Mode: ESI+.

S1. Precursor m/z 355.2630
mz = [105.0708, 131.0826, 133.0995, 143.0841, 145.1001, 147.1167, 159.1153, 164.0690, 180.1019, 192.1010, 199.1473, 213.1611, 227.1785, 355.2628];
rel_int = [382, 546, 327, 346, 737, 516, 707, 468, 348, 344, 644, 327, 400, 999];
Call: The ion is C24H35O2+. Possibly formed in the source. Eluted at 5.1 min.

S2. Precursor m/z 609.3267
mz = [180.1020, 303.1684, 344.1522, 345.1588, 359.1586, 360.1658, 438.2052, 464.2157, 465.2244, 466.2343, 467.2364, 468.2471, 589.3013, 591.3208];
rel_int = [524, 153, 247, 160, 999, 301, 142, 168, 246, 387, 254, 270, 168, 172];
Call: Ion C33H45N4O7+, likely [M+H]+ of C33H44N4O7; structure open. Class: Tetrapyrroles and derivatives. A better scan would help confirm this. Eluted at 5.1 min.
Peak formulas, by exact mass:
- 468.2471: C26H34N3O5+
- 465.2244: C28H33O6+
- 464.2157: C26H30N3O5+
- 360.1658: C19H24N2O5+•
- 359.1586: C19H23N2O5+
- 345.1588: C22H21N2O2+
- 344.1522: C22H20N2O2+•
- 303.1684: C17H23N2O3+
- 180.1020: C10H14NO2+

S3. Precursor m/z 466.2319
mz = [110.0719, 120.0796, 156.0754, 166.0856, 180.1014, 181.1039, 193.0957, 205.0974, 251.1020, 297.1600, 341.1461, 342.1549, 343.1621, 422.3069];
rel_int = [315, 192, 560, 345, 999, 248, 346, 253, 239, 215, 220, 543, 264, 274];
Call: Fragments with one fitting formula: 156.0754 C6H10N3O2+, 120.0796 C8H10N+. No formula scored well. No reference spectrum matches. Eluted at 5.2 min.

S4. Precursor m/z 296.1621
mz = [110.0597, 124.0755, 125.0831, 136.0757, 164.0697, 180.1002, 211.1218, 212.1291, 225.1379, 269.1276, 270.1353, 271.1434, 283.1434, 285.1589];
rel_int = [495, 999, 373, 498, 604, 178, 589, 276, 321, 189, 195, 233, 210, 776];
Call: Fragments with one fitting formula: 136.0757 C8H10NO+, 124.0755 C7H10NO+. No formula scored well. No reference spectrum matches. Eluted at 5.3 min.

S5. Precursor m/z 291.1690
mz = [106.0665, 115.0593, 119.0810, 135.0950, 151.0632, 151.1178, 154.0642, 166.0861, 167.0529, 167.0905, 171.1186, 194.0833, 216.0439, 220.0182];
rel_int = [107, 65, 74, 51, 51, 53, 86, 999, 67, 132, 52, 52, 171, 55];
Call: Ion C16H23N2O3+, likely [M+H]+ of C16H22N2O3; structure open. Eluted at 5.4 min.
Peak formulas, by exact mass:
- 166.0861: C9H12NO2+
- 154.0642: C11H8N+
- 119.0810: C4H11N2O2+

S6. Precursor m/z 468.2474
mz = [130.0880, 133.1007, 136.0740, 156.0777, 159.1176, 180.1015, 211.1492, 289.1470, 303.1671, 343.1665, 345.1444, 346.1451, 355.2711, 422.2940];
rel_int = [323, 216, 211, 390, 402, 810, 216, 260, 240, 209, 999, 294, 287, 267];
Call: Fragments with one fitting formula: 133.1007 C10H13+. No formula scored well. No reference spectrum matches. Eluted at 5.4 min.

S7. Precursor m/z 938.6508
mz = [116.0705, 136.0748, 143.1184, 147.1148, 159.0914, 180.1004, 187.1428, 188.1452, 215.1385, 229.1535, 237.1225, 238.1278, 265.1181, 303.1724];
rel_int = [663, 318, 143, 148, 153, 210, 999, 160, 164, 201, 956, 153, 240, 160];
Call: Fragments with one fitting formula: 116.0705 C5H10NO2+. No formula scored well. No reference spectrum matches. Eluted at 5.5 min.

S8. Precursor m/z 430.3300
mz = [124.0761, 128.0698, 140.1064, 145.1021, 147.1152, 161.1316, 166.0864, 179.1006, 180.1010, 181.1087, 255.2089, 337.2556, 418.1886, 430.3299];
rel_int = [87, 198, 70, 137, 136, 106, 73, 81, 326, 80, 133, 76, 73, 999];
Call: Best ion formula, uncertain: C27H44NO3+. Eluted at 5.5 min.

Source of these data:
Listed for the study as a whole: Homo sapiens, Rattus norvegicus
MS platform: maXis
Preparation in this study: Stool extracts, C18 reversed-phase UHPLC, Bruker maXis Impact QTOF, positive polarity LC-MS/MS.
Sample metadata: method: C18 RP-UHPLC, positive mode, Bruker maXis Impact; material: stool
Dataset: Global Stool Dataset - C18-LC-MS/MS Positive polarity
